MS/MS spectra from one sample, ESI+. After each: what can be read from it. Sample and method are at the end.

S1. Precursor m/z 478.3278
High (>20%): 478.330 [C24H49NO6P+ (precursor)]; 86.097 [C5H12N+]; 337.274 [C21H37O3+]; 163.016 [C5H8O4P+]; 125.000 [C2H6O4P+] | Mid (5-20%): 419.255 [C21H40O6P+]; 95.086 [C7H11+]; 81.070 [C6H9+]; 62.060 [C2H8NO+]; 184.074 [C5H15NO4P+]; 67.055 [C5H7+]; 57.070 [C4H9+]; 83.086 [C6H11+]; 71.073; 306.279 [C20H36NO+]; 104.107 [C5H14NO+]; 71.086 [C5H11+]; 69.070 [C5H9+]; 181.026 [C5H10O5P+]; 109.101 [C8H13+] | Low (<5%): 85.101; 97.101
Result: Probably LPC 16:0, C24H50NO7P, as [M+H-H2O]+. Eluted at 6.2 min.

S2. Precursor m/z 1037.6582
High (>20%): 104.107 [C5H14NO+]; 146.982 [C2H5NaO4P+]; 86.097 [C5H12N+]; 518.319 | Mid (5-20%): 313.273 [C19H37O3+]; 70.066 [C4H8N+]; 483.248; 459.248; 84.081 [C5H10N+]; 72.081 [C4H10N+]; 129.102; 542.323; 120.081 [C8H10N+] | Low (<5%): 626.041; 266.852; 91.926
Result: Tentatively the lipid LPC 17:1 or its isomer PC O-17:1 (C25H50NO7P, [2M+Na]+). Another ion of the same compound would help confirm this. Eluted at 6.2 min.

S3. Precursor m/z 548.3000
High (>20%): 184.074 [C5H15NO4P+]; 185.077 | Mid (5-20%): 86.097 [C5H12N+]; 125.000 [C2H6O4P+]; 186.078 | Low (<5%): 87.100; 60.081; 104.107
Result: Tentatively the lipid LPS 20:3 (C26H46NO9P, [M+H]+). Eluted at 6.2 min.

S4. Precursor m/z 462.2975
High (>20%): 308.295 [C20H38NO+]; 290.284 [C20H36N+]; 444.288 [C23H43NO5P+]; 462.298 [C23H45NO6P+ (precursor)]; 81.070 [C6H9+]; 95.086 [C7H11+] | Mid (5-20%): 67.055 [C5H7+]; 121.101 [C9H13+]; 93.070 [C7H9+]; 388.262 [C20H39NO4P+]; 109.101 [C8H13+]; 107.086 [C8H11+]; 69.070 [C5H9+]; 70.065 [C4H8N+]; 309.298; 84.081 [C5H10N+]; 135.117 [C10H15+]; 98.984 [H4O4P+]; 291.287; 79.054 [C6H7+]; 155.011 [C3H8O5P+]; 83.086 [C6H11+]
Result: Probably LPE O-18:3, C23H44NO6P, as [M+H]+. Eluted at 6.2 min.

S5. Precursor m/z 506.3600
High (>20%): 104.107 [C5H14NO+] | Mid (5-20%): 184.073 [C5H15NO4P+]; 86.097 [C5H12N+]; 506.361 [C26H53NO6P+ (precursor)]; 125.000 [C2H6O4P+] | Low (<5%): 60.081 [C3H10N+]; 226.941; 105.110
Result: Probably LPC O-18:2, C26H52NO6P, as [M+H]+. Eluted at 6.2 min.

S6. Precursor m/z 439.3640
High (>20%): 439.365 [C24H47N4O3+ (precursor)]; 158.093 [C6H12N3O2+]; 70.065 [C4H8N+] | Mid (5-20%): 175.119 [C6H15N4O2+]; 116.071 [C5H10NO2+]; 112.087 [C5H10N3+]; 115.087 [C5H11N2O+]; 422.338 [C24H44N3O3+]; 380.316 [C23H42NO3+] | Low (<5%): 60.056; 113.071 [C5H9N2O+]; 114.103 [C5H12N3+]; 130.098 [C5H12N3O+]; 95.085 [C7H11+]; 379.334 [C23H43N2O2+]; 72.081 [C4H10N+]; 71.049 [C4H7O+]; 81.070 [C6H9+]; 69.070 [C5H9+]; 83.086 [C6H11+]; 95.060 [C5H7N2+]; 421.354 [C24H45N4O2+]
Result: Tentatively the lipid FA 18:1 amide of arginine (C24H46N4O3, [M+H]+). Eluted at 6.2 min.

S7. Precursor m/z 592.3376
High (>20%): 104.107 [C5H14NO+]; 533.264 [C27H43NaO7P+]; 146.982 [C2H5NaO4P+] | Mid (5-20%): 86.097 [C5H12N+] | Low (<5%): 592.339 [C30H52NNaO7P+ (precursor)]; 534.268; 105.111; 387.291
Result: Tentatively the lipid LPC 22:5 (C30H52NO7P, [M+Na]+). Eluted at 6.2 min.

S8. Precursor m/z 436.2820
High (>20%): 155.011 [C3H8O5P+]; 282.279 [C18H36NO+]; 393.242 [C19H38O6P+] | Mid (5-20%): 436.283 [C21H43NO6P+ (precursor)]; 71.086 [C5H11+]; 313.273 [C19H37O3+]; 57.070 [C4H9+]; 239.238 [C16H31O+]; 95.086 [C7H11+]; 98.984 [H4O4P+]; 81.070 [C6H9+] | Low (<5%): 85.101 [C6H13+]; 91.927; 180.042; 109.101; 69.070; 321.146; 97.102; 83.086; 91.932; 156.090
Result: Probably LPE 16:0, C21H44NO7P, as [M+H-H2O]+. Eluted at 6.2 min.

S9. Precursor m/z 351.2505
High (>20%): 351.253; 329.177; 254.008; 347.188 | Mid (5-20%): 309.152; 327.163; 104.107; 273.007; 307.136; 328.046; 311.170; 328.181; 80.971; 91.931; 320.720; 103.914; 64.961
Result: Ion formula probably C19H36NaO4+. This scan alone may not settle the call. Some main peaks are unassigned, so the spectrum may be mixed. Eluted at 6.2 min.

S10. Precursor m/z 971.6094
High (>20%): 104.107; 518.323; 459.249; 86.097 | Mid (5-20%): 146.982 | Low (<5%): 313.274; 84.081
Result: Low-mass fragments fit 104.107 C5H14NO+, 86.097 C5H12N+. Eluted at 6.2 min.

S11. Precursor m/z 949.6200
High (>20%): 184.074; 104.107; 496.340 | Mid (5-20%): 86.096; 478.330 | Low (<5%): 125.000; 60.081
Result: Low-mass fragments fit 104.107 C5H14NO+, 86.096 C5H12N+. Eluted at 6.2 min.

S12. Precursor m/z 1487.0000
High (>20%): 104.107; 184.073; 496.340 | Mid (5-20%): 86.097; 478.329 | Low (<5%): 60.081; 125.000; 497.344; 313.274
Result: Low-mass fragments fit 104.107 C5H14NO+, 86.097 C5H12N+. Eluted at 6.3 min.

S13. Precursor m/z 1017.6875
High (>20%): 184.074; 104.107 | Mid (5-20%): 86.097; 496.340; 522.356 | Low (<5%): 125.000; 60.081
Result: Low-mass fragments fit 104.107 C5H14NO+, 86.097 C5H12N+. Eluted at 6.3 min.

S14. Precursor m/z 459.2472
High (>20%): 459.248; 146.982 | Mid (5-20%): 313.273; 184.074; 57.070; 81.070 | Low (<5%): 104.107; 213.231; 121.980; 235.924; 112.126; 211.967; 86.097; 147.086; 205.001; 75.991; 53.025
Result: Low-mass fragments fit 104.107 C5H14NO+, 86.097 C5H12N+, 81.070 C6H9+, 57.070 C4H9+. Eluted at 6.3 min.

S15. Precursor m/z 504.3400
High (>20%): 86.097 [C5H12N+]; 504.345 [C24H52NNaO6P+ (precursor)]; 72.081 [C4H10N+]; 125.000; 163.016 | Mid (5-20%): 104.107 [C5H14NO+]; 81.070 [C6H9+]; 445.269 [C21H43NaO6P+]; 241.032; 122.027; 184.074; 95.086 [C7H11+]; 363.290 [C23H39O3+]; 67.055 [C5H7+]; 69.070 [C5H9+] | Low (<5%): 135.117 [C10H15+]; 93.070; 71.073; 62.060; 91.929; 83.086; 79.054
Result: Tentatively the lipid LPC O-16:0 (C24H52NO6P, [M+Na]+). This scan alone may not settle the call. Eluted at 6.3 min.

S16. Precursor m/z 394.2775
High (>20%): 81.070 [C6H9+]; 109.101 [C8H13+]; 95.086 [C7H11+]; 122.027 [C3H8NO2S+]; 123.117 [C9H15+]; 149.133 [C11H17+]; 107.086 [C8H11+]; 121.101 [C9H13+]; 69.070 [C5H9+]; 93.070 [C7H9+]; 163.148 [C12H19+]; 135.117 [C10H15+] | Mid (5-20%): 67.055 [C5H7+]; 147.117 [C11H15+]; 88.022 [C3H6NS+]; 137.133 [C10H17+]; 177.164 [C13H21+]; 111.117 [C8H15+]; 155.010; 394.277 [C23H40NO2S+ (precursor)]; 305.230 [C20H33S+]; 191.180 [C14H23+]
Result: Tentatively S-geranylgeranyl-cysteine, CC(C)=CCCC(C)=CCCC(C)=CCCC(C)=CCSCC(N)C(=O)O (C23H39NO2S, [M+H]+). Likely class: Prenol lipids. Eluted at 6.3 min.
Chance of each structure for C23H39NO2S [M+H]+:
- S-geranylgeranyl-cysteine, CC(C)=CCCC(C)=CCCC(C)=CCCC(C)=CCSCC(N)C(=O)O, p=58%
- CC(C)=CCCC(C)=CCC(C=C(C)CCC=C(C)C)SCC(N)C(=O)O, p=6%
- CC(C)=CCCC(C)=CCCC(C)=CCCC(C)=CCNC(CS)C(=O)O, p=5%
- CC(C)=CCCC(C)=CCCC(C)=CCCC(C)=CCOC(=O)C(N)CS, p=3%
- none of these, p=28%

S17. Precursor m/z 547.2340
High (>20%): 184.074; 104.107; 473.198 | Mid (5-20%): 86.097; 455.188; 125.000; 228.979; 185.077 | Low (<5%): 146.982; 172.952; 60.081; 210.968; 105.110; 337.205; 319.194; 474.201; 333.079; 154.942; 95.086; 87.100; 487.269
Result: Low-mass fragments fit 104.107 C5H14NO+, 86.097 C5H12N+. Eluted at 6.3 min.

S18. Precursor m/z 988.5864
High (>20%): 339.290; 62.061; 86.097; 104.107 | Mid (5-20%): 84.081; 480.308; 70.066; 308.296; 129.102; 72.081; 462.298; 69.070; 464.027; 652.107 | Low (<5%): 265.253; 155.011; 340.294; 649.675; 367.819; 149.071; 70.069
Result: Low-mass fragments fit 104.107 C5H14NO+, 86.097 C5H12N+, 84.081 C5H10N+, 72.081 C4H10N+, 70.066 C4H8N+, 69.070 C5H9+, 62.061 C2H8NO+. Eluted at 6.4 min.

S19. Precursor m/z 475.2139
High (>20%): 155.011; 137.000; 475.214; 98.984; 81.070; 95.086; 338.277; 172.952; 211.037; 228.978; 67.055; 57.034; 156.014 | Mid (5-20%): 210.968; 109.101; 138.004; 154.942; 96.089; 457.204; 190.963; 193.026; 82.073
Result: Losses from the precursor: H2O to 457.204. Low-mass fragments fit 109.101 C8H13+, 95.086 C7H11+, 81.070 C6H9+, 67.055 C5H7+, 57.034 C3H5O+. Eluted at 6.4 min.

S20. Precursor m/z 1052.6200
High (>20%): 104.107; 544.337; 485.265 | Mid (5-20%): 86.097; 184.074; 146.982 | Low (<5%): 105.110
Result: Low-mass fragments fit 104.107 C5H14NO+, 86.097 C5H12N+. Eluted at 6.4 min.

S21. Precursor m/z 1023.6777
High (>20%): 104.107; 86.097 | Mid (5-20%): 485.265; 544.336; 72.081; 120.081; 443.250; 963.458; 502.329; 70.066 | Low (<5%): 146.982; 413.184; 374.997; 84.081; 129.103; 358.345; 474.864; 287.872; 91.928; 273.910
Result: Low-mass fragments fit 120.081 C8H10N+, 104.107 C5H14NO+, 86.097 C5H12N+, 72.081 C4H10N+, 70.066 C4H8N+. Eluted at 6.5 min.

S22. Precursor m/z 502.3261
High (>20%): 104.107 [C5H14NO+]; 443.254 [C21H41NaO6P+]; 86.097 [C5H12N+] | Mid (5-20%): 459.250; 502.333 [C24H50NNaO6P+ (precursor)]; 444.256 | Low (<5%): 146.982; 441.241; 120.966
Result: Likely formula C24H50NO6P ([M+Na]+, ion C24H50NNaO6P+). Likely class: Glycerophospholipids. Eluted at 6.5 min.

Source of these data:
Source: Mus musculus
MS platform: Q Exactive
Method: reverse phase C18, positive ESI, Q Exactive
Extract: methanol-water (1:1)
Material: jejunum
Study: ABX 3D Mouse Plates 1-16
